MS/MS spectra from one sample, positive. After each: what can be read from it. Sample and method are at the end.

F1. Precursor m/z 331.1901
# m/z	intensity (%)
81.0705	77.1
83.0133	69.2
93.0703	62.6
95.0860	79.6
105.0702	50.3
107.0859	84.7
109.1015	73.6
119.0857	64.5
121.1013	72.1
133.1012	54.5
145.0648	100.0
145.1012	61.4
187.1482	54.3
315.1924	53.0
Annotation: Likely formula C20H26O4 ([M+H]+, ion C20H27O4+). Confidence 0.80. RT = 610 s.
Peaks:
- 81.0705 C6H9+
- 83.0133 C4H3O2+
- 93.0703 C7H9+
- 95.0860 C7H11+
- 105.0702 C8H9+
- 107.0859 C8H11+
- 109.1015 C8H13+
- 119.0857 C9H11+
- 121.1013 C9H13+
- 133.1012 C10H13+
- 145.0648 C10H9O+
- 145.1012 C11H13+
- 187.1482 C14H19+

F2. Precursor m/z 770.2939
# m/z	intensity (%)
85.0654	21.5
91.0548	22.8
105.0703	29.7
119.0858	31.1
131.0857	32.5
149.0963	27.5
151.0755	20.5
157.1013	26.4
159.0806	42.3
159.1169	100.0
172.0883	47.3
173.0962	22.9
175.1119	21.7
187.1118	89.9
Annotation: By mass alone: 159.1169 C12H15+, 157.1013 C12H13+, 151.0755 C9H11O2+, 149.0963 C10H13O+, 131.0857 C10H11+, 119.0858 C9H11+, 105.0703 C8H9+, 91.0548 C7H7+, 85.0654 C5H9O+. RT = 608 s

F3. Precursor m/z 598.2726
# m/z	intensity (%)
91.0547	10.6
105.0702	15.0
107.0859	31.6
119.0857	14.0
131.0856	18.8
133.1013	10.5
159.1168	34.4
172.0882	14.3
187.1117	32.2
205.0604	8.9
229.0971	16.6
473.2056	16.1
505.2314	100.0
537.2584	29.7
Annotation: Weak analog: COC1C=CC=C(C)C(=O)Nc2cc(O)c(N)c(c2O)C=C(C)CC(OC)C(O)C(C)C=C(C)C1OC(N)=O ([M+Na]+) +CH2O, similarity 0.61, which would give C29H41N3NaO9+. By mass alone: 159.1168 C12H15+, 133.1013 C10H13+, 131.0856 C10H11+, 119.0857 C9H11+, 107.0859 C8H11+, 105.0702 C8H9+, 91.0547 C7H7+. RT = 611 s

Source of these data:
Source: Streptomyces sp. 11-1-2
Acquired on: Q Exactive
Run details: genotype: wild type; time: 14 days; material: agar culture ethyl acetate extract; strain: 11-1-2; medium: yeast extract-malt extract-starch agar
Study: Metabolomics of plant pathogen Streptomyces sp. 11-1-2
Tags: Streptomyces, Phytotoxin, Plant pathogen, metabolomics
